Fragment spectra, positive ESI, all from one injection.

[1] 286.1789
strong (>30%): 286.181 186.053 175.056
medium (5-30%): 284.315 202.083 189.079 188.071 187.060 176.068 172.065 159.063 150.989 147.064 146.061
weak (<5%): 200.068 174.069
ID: Ion C18H24NO2+, likely [M+H]+ of C18H23NO2; structure open. Class: Quinolines and derivatives. This scan alone may not settle the call. Observed at 6.7 min.
Chance of each structure for C18H23NO2 [M+H]+: 1-hydroxy-2-(non-1-en-1-yl)quinolin-4-one, CCCCCCCC=Cc1cc(=O)c2ccccc2n1O (30%) | CCCCCCCC=Cc1[nH]c2ccccc2c(=O)c1O (in silico) (6%) | other (64%)
Fragment ions: m/z 286.181 C18H24NO2+ (precursor) | m/z 188.071 C11H10NO2+ | m/z 186.053 C11H8NO2+ | m/z 146.061 C9H8NO+

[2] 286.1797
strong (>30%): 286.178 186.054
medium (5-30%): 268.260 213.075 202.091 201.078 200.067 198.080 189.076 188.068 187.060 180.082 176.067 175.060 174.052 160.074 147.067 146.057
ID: Ion formula probably C18H24NO2+. This scan alone may not settle the call. Observed at 6.8 min.

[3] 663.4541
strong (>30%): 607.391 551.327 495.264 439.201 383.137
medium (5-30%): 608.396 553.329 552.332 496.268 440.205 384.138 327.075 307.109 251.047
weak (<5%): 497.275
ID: Tentatively Tris(2,4-di-tert-butylphenyl)phosphate, CC(C)(C)c1ccc(OP(=O)(Oc2ccc(C(C)(C)C)cc2C(C)(C)C)Oc2ccc(C(C)(C)C)cc2C(C)(C)C)c(C(C)(C)C)c1 (C42H63O4P, [M+H]+). Class: Organic phosphoric acids and derivatives. Observed at 6.8 min.
Chance of each structure for C42H63O4P [M+H]+: Tris(2,4-di-tert-butylphenyl)phosphate, CC(C)(C)c1ccc(OP(=O)(Oc2ccc(C(C)(C)C)cc2C(C)(C)C)Oc2ccc(C(C)(C)C)cc2C(C)(C)C)c(C(C)(C)C)c1 (63%) | other (37%)
Fragment ions: m/z 607.391 C38H56O4P+ | m/z 551.327 C34H48O4P+ | m/z 495.264 C30H40O4P+ | m/z 439.201 C26H32O4P+ | m/z 383.137 C22H24O4P+ | m/z 327.075 C18H16O4P+

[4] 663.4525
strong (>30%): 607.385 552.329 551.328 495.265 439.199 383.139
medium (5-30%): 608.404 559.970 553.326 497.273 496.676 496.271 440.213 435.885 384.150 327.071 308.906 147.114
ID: Likely Tris(2,4-di-tert-butylphenyl)phosphate, CC(C)(C)c1ccc(OP(=O)(Oc2ccc(C(C)(C)C)cc2C(C)(C)C)Oc2ccc(C(C)(C)C)cc2C(C)(C)C)c(C(C)(C)C)c1 (C42H63O4P, [M+H]+). Class: Organic phosphoric acids and derivatives. Observed at 6.8 min.
Chance of each structure for C42H63O4P [M+H]+: Tris(2,4-di-tert-butylphenyl)phosphate, CC(C)(C)c1ccc(OP(=O)(Oc2ccc(C(C)(C)C)cc2C(C)(C)C)Oc2ccc(C(C)(C)C)cc2C(C)(C)C)c(C(C)(C)C)c1 (88%) | other (12%)
Fragment ions: m/z 607.385 C38H56O4P+ | m/z 551.328 C34H48O4P+ | m/z 495.265 C30H40O4P+ | m/z 439.199 C26H32O4P+ | m/z 383.139 C22H24O4P+

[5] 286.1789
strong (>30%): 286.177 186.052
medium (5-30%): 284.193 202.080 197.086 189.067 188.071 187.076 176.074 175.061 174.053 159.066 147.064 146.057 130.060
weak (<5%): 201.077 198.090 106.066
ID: Ion C18H24NO2+, likely [M+H]+ of C18H23NO2; structure open. Observed at 6.9 min.

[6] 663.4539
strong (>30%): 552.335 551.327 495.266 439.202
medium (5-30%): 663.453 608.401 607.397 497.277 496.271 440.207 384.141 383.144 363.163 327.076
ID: Likely Tris(2,4-di-tert-butylphenyl)phosphate, CC(C)(C)c1ccc(OP(=O)(Oc2ccc(C(C)(C)C)cc2C(C)(C)C)Oc2ccc(C(C)(C)C)cc2C(C)(C)C)c(C(C)(C)C)c1 (C42H63O4P, [M+H]+). Class: Organic phosphoric acids and derivatives. Observed at 7.0 min.
Chance of each structure for C42H63O4P [M+H]+: Tris(2,4-di-tert-butylphenyl)phosphate, CC(C)(C)c1ccc(OP(=O)(Oc2ccc(C(C)(C)C)cc2C(C)(C)C)Oc2ccc(C(C)(C)C)cc2C(C)(C)C)c(C(C)(C)C)c1 (83%) | other (17%)
Fragment ions: m/z 663.453 C42H64O4P+ (precursor) | m/z 607.397 C38H56O4P+ | m/z 551.327 C34H48O4P+ | m/z 497.277 C30H42O4P+ | m/z 495.266 C30H40O4P+ | m/z 439.202 C26H32O4P+ | m/z 383.144 C22H24O4P+ | m/z 327.076 C18H16O4P+

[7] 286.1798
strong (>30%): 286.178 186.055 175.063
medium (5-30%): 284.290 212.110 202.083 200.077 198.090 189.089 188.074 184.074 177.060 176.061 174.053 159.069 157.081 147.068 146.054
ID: Ion formula probably C18H24NO2+. Observed at 7.0 min.
Chance of each structure for C18H23NO2 [M+H]+: 1-hydroxy-2-(non-1-en-1-yl)quinolin-4-one, CCCCCCCC=Cc1cc(=O)c2ccccc2n1O (11%) | 1-hydroxy-2-[(E)-non-2-enyl]quinolin-4-one, CCCCCCC=CCc1cc(=O)c2ccccc2n1O (5%) | other (84%)
Fragment ions: m/z 286.178 C18H24NO2+ (precursor) | m/z 198.090 C13H12NO+ | m/z 189.089 C12H13O2+ | m/z 186.055 C11H8NO2+ | m/z 184.074 C12H10NO+ | m/z 174.053 C10H8NO2+

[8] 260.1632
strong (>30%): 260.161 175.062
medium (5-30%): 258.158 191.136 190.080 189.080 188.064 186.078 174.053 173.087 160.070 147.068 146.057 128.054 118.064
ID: Ion C16H22NO2+, likely [M+H]+ of C16H21NO2; structure open. Observed at 7.0 min.

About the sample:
Source: Pseudomonas aeruginosa
Instrument: microTOF LC
Extract: ethyl acetate/methanol
Genotype: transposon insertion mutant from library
Strain: PA14
Project: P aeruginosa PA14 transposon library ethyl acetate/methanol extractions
Tags: proteomics
